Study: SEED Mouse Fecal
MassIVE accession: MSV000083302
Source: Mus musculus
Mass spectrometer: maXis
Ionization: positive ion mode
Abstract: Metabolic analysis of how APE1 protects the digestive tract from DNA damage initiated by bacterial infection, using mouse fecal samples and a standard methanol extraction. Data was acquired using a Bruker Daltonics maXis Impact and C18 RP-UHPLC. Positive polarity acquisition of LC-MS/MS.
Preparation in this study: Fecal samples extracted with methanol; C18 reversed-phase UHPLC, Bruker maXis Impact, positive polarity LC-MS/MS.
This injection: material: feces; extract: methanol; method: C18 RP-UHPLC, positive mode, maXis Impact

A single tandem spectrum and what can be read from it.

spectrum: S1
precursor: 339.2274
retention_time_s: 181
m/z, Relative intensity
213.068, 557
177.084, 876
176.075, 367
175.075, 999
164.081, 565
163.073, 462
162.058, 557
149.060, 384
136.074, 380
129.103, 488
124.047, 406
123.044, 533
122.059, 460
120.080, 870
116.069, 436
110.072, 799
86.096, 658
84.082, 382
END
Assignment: Low-mass fragments fit 116.069 C5H10NO2+, 86.096 C5H12N+, 84.082 C5H10N+. Often a marker: 86.096 (leucine or isoleucine immonium), 84.082 (lysine or pipecolate immonium); isomers are possible. No confident formula. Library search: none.
